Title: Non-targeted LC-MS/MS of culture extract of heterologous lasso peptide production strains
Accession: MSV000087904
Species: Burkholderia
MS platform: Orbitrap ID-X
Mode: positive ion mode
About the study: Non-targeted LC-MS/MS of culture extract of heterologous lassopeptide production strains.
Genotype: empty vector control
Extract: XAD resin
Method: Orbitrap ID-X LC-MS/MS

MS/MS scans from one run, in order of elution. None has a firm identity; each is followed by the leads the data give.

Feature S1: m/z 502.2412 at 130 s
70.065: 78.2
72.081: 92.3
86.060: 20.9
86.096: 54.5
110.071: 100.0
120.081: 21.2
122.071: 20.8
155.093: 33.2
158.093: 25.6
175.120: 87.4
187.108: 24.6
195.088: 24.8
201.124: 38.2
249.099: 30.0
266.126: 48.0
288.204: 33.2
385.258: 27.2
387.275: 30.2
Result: Low-mass fragments fit 158.093 C6H12N3O2+, 155.093 C6H11N4O+, 122.071 C6H8N3+, 120.081 C8H10N+, 110.071 C5H8N3+, 86.096 C5H12N+, 86.060 C4H8NO+, 72.081 C4H10N+, 70.065 C4H8N+.

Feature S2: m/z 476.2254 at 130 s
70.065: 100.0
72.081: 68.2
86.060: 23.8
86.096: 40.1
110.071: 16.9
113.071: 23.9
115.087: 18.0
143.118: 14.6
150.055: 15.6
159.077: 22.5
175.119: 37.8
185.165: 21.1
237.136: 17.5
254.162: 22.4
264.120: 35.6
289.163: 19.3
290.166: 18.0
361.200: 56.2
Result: Low-mass fragments fit 159.077 C6H11N2O3+, 143.118 C7H15N2O+, 115.087 C5H11N2O+, 113.071 C5H9N2O+, 110.071 C5H8N3+, 86.096 C5H12N+, 86.060 C4H8NO+, 72.081 C4H10N+, 70.065 C4H8N+.

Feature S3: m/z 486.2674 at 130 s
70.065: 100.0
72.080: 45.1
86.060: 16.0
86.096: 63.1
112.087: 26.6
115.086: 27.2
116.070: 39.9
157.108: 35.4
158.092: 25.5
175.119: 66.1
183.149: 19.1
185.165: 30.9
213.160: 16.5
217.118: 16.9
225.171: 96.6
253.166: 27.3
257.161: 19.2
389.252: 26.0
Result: C20H36N7O7+; most likely C20H35N7O7 as [M+H]+. No structure assigned. A better scan would help confirm this. Confidence 0.77.
Peak formulas, by exact mass: m/z 389.252 C16H33N6O5+ (loss of C4H3NO2); m/z 257.161 C11H21N4O3+; m/z 253.166 C12H21N4O2+; m/z 225.171 C11H21N4O+; m/z 217.118 C9H17N2O4+; m/z 213.160 C11H21N2O2+; m/z 185.165 C10H21N2O+; m/z 183.149 C10H19N2O+; m/z 175.119 C6H15N4O2+; m/z 158.092 C6H12N3O2+; m/z 157.108 C6H13N4O+; m/z 116.070 C5H10NO2+; m/z 115.086 C5H11N2O+; m/z 112.087 C5H10N3+; m/z 86.096 C5H12N+; m/z 86.060 C4H8NO+; m/z 72.080 C4H10N+; m/z 70.065 C4H8N+
Possible structures for C20H35N7O7 [M+H]+ (probability): CCC(C)C(NC(=O)C1CCC(=O)N1)C(=O)NC(CCCNC(=N)N)C(=O)NC(CO)C(=O)O (in silico) 0.10; CC(C)CC(NC(=O)C1CCC(=O)N1)C(=O)NC(CCCNC(=N)N)C(=O)NC(CO)C(=O)O (in silico) 0.05; CCC(C)C(NC(=O)C1CCC(=O)N1)C(=O)NC(CO)C(=O)NC(CCCNC(=N)N)C(=O)O (in silico) 0.03; none of these 0.82

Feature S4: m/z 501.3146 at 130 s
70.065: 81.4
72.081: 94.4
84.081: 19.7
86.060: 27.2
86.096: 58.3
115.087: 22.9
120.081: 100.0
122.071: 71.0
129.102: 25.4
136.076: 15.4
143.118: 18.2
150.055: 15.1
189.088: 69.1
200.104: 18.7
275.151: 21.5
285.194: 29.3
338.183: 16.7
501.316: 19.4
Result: Low-mass fragments fit 143.118 C7H15N2O+, 136.076 C8H10NO+, 129.102 C6H13N2O+, 122.071 C6H8N3+, 120.081 C8H10N+, 115.087 C5H11N2O+, 86.096 C5H12N+, 86.060 C4H8NO+, 84.081 C5H10N+, 72.081 C4H10N+, 70.065 C4H8N+.

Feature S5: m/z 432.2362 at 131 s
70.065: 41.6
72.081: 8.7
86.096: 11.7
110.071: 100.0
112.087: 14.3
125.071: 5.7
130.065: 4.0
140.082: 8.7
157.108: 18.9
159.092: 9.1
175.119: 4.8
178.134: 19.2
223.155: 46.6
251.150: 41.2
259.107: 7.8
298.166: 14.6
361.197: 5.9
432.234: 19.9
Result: Best ion formula, uncertain: C20H30N7O4+. Confidence 0.54.
Peak formulas, by exact mass: m/z 432.234 C20H30N7O4+ (precursor); m/z 361.197 C17H25N6O3+ (loss of C3H5NO); m/z 298.166 C16H20N5O+ (loss of C4H10N2O3); m/z 259.107 C14H15N2O3+ (loss of C6H15N5O); m/z 251.150 C12H19N4O2+ (loss of C8H11N3O2); m/z 223.155 C11H19N4O+; m/z 178.134 C10H16N3+; m/z 175.119 C6H15N4O2+; m/z 159.092 C10H11N2+; m/z 157.108 C6H13N4O+; m/z 140.082 C6H10N3O+; m/z 125.071 C6H9N2O+; m/z 112.087 C5H10N3+; m/z 110.071 C5H8N3+; m/z 86.096 C5H12N+; m/z 72.081 C4H10N+; m/z 70.065 C4H8N+

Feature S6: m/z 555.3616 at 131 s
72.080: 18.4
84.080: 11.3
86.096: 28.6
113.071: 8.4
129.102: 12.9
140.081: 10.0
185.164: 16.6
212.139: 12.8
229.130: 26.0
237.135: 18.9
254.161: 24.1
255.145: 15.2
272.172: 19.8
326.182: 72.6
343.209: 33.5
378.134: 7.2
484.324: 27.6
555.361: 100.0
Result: Low-mass fragments fit 140.081 C6H10N3O+, 113.071 C5H9N2O+, 86.096 C5H12N+, 84.080 C5H10N+, 72.080 C4H10N+.

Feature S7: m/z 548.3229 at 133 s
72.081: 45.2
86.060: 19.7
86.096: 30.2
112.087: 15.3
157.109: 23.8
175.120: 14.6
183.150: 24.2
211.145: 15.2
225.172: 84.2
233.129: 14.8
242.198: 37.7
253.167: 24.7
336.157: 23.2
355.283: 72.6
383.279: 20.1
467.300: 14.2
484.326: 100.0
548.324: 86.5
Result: Low-mass fragments fit 157.109 C6H13N4O+, 112.087 C5H10N3+, 86.096 C5H12N+, 86.060 C4H8NO+, 72.081 C4H10N+.

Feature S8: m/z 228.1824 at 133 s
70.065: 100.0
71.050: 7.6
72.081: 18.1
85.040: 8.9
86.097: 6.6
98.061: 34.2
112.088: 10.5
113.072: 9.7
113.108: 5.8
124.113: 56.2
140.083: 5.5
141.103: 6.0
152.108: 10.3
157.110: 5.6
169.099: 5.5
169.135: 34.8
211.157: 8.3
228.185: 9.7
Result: Best ion formula, uncertain: C10H22N5O+. This spectrum alone may not be enough to confirm it. Confidence 0.83.
Peak formulas, by exact mass: m/z 228.185 C10H22N5O+ (precursor); m/z 141.103 C7H13N2O+ (loss of C3H9N3); m/z 124.113 C8H14N+ (loss of C2H8N4O); m/z 113.108 C6H13N2+ (loss of C4H9N3O); m/z 113.072 C5H9N2O+ (loss of C5H13N3); m/z 112.088 C5H10N3+ (loss of C5H12N2O); m/z 98.061 C5H8NO+ (loss of C5H14N4); m/z 86.097 C5H12N+ (loss of C5H10N4O); m/z 85.040 C3H5N2O+ (loss of C7H17N3); m/z 72.081 C4H10N+ (loss of C6H12N4O); m/z 71.050 C4H7O+ (loss of C6H15N5); m/z 70.065 C4H8N+ (loss of C6H14N4O)
Possible structures for C10H21N5O [M+H]+ (probability): N=C(N)NCCCCNC(=O)C1CCCN1 (in silico) 0.11; none of these 0.89

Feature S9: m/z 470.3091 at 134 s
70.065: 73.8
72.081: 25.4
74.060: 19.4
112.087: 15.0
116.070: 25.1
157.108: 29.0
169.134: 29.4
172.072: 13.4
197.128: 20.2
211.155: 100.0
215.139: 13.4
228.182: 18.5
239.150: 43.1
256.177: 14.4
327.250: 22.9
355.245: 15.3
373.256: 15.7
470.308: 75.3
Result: Best ion formula, uncertain: C21H40N7O5+. Confidence 0.80.
Peak formulas, by exact mass: m/z 470.308 C21H40N7O5+ (precursor); m/z 373.256 C16H33N6O4+ (loss of C5H7NO); m/z 355.245 C16H31N6O3+ (loss of C5H9NO2); m/z 327.250 C15H31N6O2+ (loss of C6H9NO3); m/z 256.177 C11H22N5O2+; m/z 239.150 C11H19N4O2+; m/z 228.182 C10H22N5O+; m/z 215.139 C10H19N2O3+; m/z 211.155 C10H19N4O+; m/z 197.128 C10H17N2O2+; m/z 172.072 C6H10N3O3+; m/z 169.134 C9H17N2O+; m/z 157.108 C6H13N4O+; m/z 116.070 C5H10NO2+; m/z 112.087 C5H10N3+; m/z 74.060 C3H8NO+; m/z 72.081 C4H10N+; m/z 70.065 C4H8N+

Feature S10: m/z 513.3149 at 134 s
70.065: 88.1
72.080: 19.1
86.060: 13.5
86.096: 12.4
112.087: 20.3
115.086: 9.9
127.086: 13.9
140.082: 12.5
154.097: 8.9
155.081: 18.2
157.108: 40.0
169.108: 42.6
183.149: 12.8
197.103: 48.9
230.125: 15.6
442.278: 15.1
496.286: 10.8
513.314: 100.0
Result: Best ion formula, uncertain: C22H41N8O6+. Confidence 0.57.
Peak formulas, by exact mass: m/z 513.314 C22H41N8O6+ (precursor); m/z 442.278 C19H36N7O5+ (loss of C3H5NO); m/z 230.125 C8H16N5O3+; m/z 197.103 C8H13N4O2+; m/z 183.149 C10H19N2O+; m/z 169.108 C7H13N4O+; m/z 157.108 C6H13N4O+; m/z 155.081 C7H11N2O2+; m/z 154.097 C7H12N3O+; m/z 140.082 C6H10N3O+; m/z 127.086 C6H11N2O+; m/z 115.086 C5H11N2O+; m/z 112.087 C5H10N3+; m/z 86.096 C5H12N+; m/z 86.060 C4H8NO+; m/z 72.080 C4H10N+; m/z 70.065 C4H8N+

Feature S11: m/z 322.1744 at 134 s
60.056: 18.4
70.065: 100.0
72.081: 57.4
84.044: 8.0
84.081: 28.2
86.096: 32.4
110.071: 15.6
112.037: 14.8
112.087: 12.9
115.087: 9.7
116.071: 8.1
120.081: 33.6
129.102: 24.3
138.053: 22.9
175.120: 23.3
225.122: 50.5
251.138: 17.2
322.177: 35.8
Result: C14H25N3NaO4+; most likely C14H25N3O4 as [M+Na]+. No structure assigned. Confidence 0.89.
Peak formulas, by exact mass: m/z 322.177 C14H25N3NaO4+ (precursor); m/z 251.138 C11H20N2NaO3+ (loss of C3H5NO); m/z 225.122 C9H18N2NaO3+ (loss of C5H7NO); m/z 138.053 C5H9NNaO2+ (loss of C9H16N2O2); m/z 129.102 C6H13N2O+ (loss of C8H12NNaO3); m/z 120.081 C8H10N+; m/z 116.071 C5H10NO2+; m/z 115.087 C5H11N2O+; m/z 112.087 C5H10N3+; m/z 112.037 C3H7NNaO2+; m/z 110.071 C5H8N3+; m/z 86.096 C5H12N+; m/z 84.081 C5H10N+; m/z 84.044 C4H6NO+; m/z 72.081 C4H10N+; m/z 70.065 C4H8N+
Possible structures for C14H25N3O4 [M+Na]+ (probability): Leu-Ala-Pro, CC(C)CC(N)C(=O)NC(C)C(=O)N1CCCC1C(=O)O 0.16; Ile-Ala-Pro, CCC(C)C(N)C(=O)NC(C)C(=O)N1CCCC1C(=O)O 0.15; none of these 0.69

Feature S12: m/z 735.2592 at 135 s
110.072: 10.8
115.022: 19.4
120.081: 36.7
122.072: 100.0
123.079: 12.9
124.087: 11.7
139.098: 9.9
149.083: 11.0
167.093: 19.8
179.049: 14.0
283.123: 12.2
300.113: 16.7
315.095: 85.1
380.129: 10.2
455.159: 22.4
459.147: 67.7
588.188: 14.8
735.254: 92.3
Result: Low-mass fragments fit 149.083 C7H9N4+, 139.098 C6H11N4+, 124.087 C6H10N3+, 122.072 C6H8N3+, 120.081 C8H10N+, 110.072 C5H8N3+.

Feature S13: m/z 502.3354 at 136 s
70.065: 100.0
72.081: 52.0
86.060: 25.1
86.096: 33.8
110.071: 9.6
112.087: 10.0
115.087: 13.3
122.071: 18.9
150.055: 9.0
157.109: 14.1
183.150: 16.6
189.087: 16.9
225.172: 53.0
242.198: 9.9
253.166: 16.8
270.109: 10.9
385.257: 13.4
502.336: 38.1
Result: Low-mass fragments fit 157.109 C6H13N4O+, 122.071 C6H8N3+, 115.087 C5H11N2O+, 112.087 C5H10N3+, 110.071 C5H8N3+, 86.096 C5H12N+, 86.060 C4H8NO+, 72.081 C4H10N+, 70.065 C4H8N+.

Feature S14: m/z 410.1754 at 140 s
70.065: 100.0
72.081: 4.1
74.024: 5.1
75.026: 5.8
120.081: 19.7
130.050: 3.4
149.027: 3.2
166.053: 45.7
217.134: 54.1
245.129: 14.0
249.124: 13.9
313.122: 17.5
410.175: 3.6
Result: C19H28N3O5S+; most likely C19H27N3O5S as [M+H]+. No structure assigned. Confidence 0.74.
Peak formulas, by exact mass: m/z 410.175 C19H28N3O5S+ (precursor); m/z 313.122 C14H21N2O4S+ (loss of C5H7NO); m/z 249.124 C13H17N2O3+ (loss of C6H11NO2S); m/z 245.129 C14H17N2O2+ (loss of C5H11NO3S); m/z 217.134 C13H17N2O+ (loss of C6H11NO4S); m/z 166.053 C5H12NO3S+; m/z 120.081 C8H10N+; m/z 75.026 C3H7S+; m/z 74.024 C2H4NO2+; m/z 72.081 C4H10N+; m/z 70.065 C4H8N+
Possible structures for C19H27N3O5S [M+H]+ (probability): CS(=O)CCC(NC(=O)C(Cc1ccccc1)NC(=O)C1CCCN1)C(=O)O (in silico) 0.14; CS(=O)CCC(N)C(=O)N1CCCC1C(=O)NC(Cc1ccccc1)C(=O)O (in silico) 0.03; none of these 0.83

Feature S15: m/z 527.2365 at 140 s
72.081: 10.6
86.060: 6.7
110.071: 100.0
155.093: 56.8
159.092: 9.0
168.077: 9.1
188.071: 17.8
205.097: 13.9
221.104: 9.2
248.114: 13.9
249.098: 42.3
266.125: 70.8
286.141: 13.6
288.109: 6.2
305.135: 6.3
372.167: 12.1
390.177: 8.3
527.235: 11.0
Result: C24H31N8O6+; most likely C24H30N8O6 as [M+H]+. No structure assigned. Confidence 0.81.
Peak formulas, by exact mass: m/z 527.235 C24H31N8O6+ (precursor); m/z 390.177 C18H24N5O5+ (loss of C6H7N3O); m/z 372.167 C18H22N5O4+ (loss of C6H9N3O2); m/z 305.135 C13H17N6O3+; m/z 288.109 C13H14N5O3+; m/z 266.125 C11H16N5O3+; m/z 249.098 C11H13N4O3+; m/z 248.114 C11H14N5O2+; m/z 221.104 C10H13N4O2+; m/z 205.097 C11H13N2O2+; m/z 188.071 C11H10NO2+; m/z 168.077 C7H10N3O2+; m/z 159.092 C10H11N2+; m/z 155.093 C6H11N4O+; m/z 110.071 C5H8N3+; m/z 86.060 C4H8NO+; m/z 72.081 C4H10N+
Possible structures for C24H30N8O6 [M+H]+ (probability): NC(=O)CCC(NC(=O)C(N)Cc1cnc[nH]1)C(=O)NCC(=O)NC(Cc1c[nH]c2ccccc12)C(=O)O (in silico) 0.06; NC(=O)CCC(NC(=O)C(N)Cc1cnc[nH]1)C(=O)NC(Cc1c[nH]c2ccccc12)C(=O)NCC(=O)O (in silico) 0.05; none of these 0.89

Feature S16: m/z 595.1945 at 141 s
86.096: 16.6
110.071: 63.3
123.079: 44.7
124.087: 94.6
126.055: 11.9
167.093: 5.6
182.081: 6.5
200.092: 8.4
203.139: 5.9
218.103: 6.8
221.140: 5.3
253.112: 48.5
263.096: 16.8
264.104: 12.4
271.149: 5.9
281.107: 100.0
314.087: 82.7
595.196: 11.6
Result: Low-mass fragments fit 167.093 C7H11N4O+, 126.055 C6H8NO2+, 124.087 C6H10N3+, 110.071 C5H8N3+, 86.096 C5H12N+.

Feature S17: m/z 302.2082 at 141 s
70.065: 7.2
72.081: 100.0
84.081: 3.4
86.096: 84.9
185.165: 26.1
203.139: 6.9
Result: Tentatively Ile-Val-Ala, CCC(C)C(N)C(=O)NC(C(=O)NC(C)C(=O)O)C(C)C or a related isomer (C14H27N3O4, [M+H]+). Confidence 0.51.
Peak formulas, by exact mass: m/z 203.139 C9H19N2O3+ (loss of C5H9NO); m/z 185.165 C10H21N2O+ (loss of C4H7NO3); m/z 86.096 C5H12N+; m/z 72.081 C4H10N+; m/z 70.065 C4H8N+
Possible structures for C14H27N3O4 [M+H]+ (probability): Ile-Val-Ala, CCC(C)C(N)C(=O)NC(C(=O)NC(C)C(=O)O)C(C)C 0.24; Val-Ile-Ala, CCC(C)C(NC(=O)C(N)C(C)C)C(=O)NC(C)C(=O)O 0.04; Leu-Val-Ala, CC(C)CC(N)C(=O)NC(C(=O)NC(C)C(=O)O)C(C)C 0.03; none of these 0.69

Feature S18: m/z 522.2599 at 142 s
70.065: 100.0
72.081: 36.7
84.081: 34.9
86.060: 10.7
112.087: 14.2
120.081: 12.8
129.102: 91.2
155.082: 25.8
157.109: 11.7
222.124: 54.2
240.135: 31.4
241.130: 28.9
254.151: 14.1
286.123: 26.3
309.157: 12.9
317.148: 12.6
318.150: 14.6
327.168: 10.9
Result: Low-mass fragments fit 157.109 C6H13N4O+, 155.082 C7H11N2O2+, 129.102 C6H13N2O+, 120.081 C8H10N+, 112.087 C5H10N3+, 86.060 C4H8NO+, 84.081 C5H10N+, 72.081 C4H10N+, 70.065 C4H8N+.

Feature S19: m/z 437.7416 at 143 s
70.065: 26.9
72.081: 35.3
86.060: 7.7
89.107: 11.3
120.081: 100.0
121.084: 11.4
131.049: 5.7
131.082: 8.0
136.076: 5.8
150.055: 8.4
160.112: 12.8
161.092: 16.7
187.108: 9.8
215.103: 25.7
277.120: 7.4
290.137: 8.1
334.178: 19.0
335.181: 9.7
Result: Low-mass fragments fit 161.092 C6H13N2O3+, 160.112 C11H14N+, 136.076 C8H10NO+, 131.082 C5H11N2O2+, 120.081 C8H10N+, 89.107 C4H13N2+, 86.060 C4H8NO+, 72.081 C4H10N+, 70.065 C4H8N+.

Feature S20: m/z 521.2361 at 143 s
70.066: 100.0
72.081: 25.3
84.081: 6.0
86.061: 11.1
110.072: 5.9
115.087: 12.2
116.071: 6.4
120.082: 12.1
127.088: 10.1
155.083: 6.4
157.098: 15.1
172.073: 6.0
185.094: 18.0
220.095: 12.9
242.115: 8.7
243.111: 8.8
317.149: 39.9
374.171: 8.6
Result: Low-mass fragments fit 110.072 C5H8N3+, 86.061 C4H8NO+, 84.081 C5H10N+, 72.081 C4H10N+, 70.066 C4H8N+.

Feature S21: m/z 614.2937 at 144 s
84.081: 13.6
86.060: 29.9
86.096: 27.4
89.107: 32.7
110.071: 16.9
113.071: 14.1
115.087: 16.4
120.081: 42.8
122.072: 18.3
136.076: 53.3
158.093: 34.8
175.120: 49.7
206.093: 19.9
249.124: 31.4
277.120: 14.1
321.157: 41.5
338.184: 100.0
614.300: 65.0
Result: Low-mass fragments fit 136.076 C8H10NO+, 122.072 C6H8N3+, 120.081 C8H10N+, 115.087 C5H11N2O+, 113.071 C5H9N2O+, 110.071 C5H8N3+, 89.107 C4H13N2+, 86.096 C5H12N+, 86.060 C4H8NO+, 84.081 C5H10N+.

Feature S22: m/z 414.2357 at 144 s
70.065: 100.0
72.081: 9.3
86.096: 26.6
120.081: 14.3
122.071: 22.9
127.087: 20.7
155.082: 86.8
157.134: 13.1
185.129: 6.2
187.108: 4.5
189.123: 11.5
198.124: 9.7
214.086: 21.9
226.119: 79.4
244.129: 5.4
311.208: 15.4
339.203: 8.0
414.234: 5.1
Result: C18H32N5O6+; most likely C18H31N5O6 as [M+H]+. No structure assigned. Confidence 0.81.
Peak formulas, by exact mass: m/z 414.234 C18H32N5O6+ (precursor); m/z 339.203 C16H27N4O4+ (loss of C2H5NO2); m/z 311.208 C15H27N4O3+ (loss of C3H5NO3); m/z 244.129 C10H18N3O4+ (loss of C8H14N2O2); m/z 226.119 C10H16N3O3+ (loss of C8H16N2O3); m/z 214.086 C13H12NO2+; m/z 198.124 C9H16N3O2+; m/z 189.123 C8H17N2O3+; m/z 187.108 C8H15N2O3+; m/z 185.129 C9H17N2O2+; m/z 157.134 C8H17N2O+; m/z 155.082 C7H11N2O2+; m/z 127.087 C6H11N2O+; m/z 122.071 C6H8N3+; m/z 120.081 C8H10N+; m/z 86.096 C5H12N+; m/z 72.081 C4H10N+; m/z 70.065 C4H8N+

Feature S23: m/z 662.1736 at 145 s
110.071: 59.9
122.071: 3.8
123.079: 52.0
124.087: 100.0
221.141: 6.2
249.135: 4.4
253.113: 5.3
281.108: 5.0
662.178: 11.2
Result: Low-mass fragments fit 124.087 C6H10N3+, 110.071 C5H8N3+.

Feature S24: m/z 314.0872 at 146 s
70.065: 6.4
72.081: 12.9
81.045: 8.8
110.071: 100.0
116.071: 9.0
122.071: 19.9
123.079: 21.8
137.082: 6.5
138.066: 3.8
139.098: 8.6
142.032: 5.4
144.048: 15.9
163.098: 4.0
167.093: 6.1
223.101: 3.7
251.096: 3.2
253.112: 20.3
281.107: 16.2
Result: Low-mass fragments fit 167.093 C7H11N4O+, 139.098 C6H11N4+, 137.082 C6H9N4+, 122.071 C6H8N3+, 116.071 C5H10NO2+, 110.071 C5H8N3+, 81.045 C4H5N2+, 72.081 C4H10N+, 70.065 C4H8N+.

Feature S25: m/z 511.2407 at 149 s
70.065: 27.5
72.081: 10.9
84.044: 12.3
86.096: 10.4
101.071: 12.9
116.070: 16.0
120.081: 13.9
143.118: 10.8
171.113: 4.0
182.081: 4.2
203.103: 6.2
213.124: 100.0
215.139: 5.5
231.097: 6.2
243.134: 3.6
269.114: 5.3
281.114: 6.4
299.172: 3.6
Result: C23H35N4O9+; most likely C23H34N4O9 as [M+H]+. No structure assigned. A better scan would help confirm this. Confidence 0.90.
Peak formulas, by exact mass: m/z 281.114 C13H17N2O5+; m/z 269.114 C12H17N2O5+; m/z 231.097 C9H15N2O5+; m/z 215.139 C10H19N2O3+; m/z 213.124 C10H17N2O3+; m/z 203.103 C8H15N2O4+; m/z 182.081 C9H12NO3+; m/z 171.113 C8H15N2O2+; m/z 143.118 C7H15N2O+; m/z 120.081 C8H10N+; m/z 116.070 C5H10NO2+; m/z 101.071 C4H9N2O+; m/z 86.096 C5H12N+; m/z 84.044 C4H6NO+; m/z 72.081 C4H10N+; m/z 70.065 C4H8N+
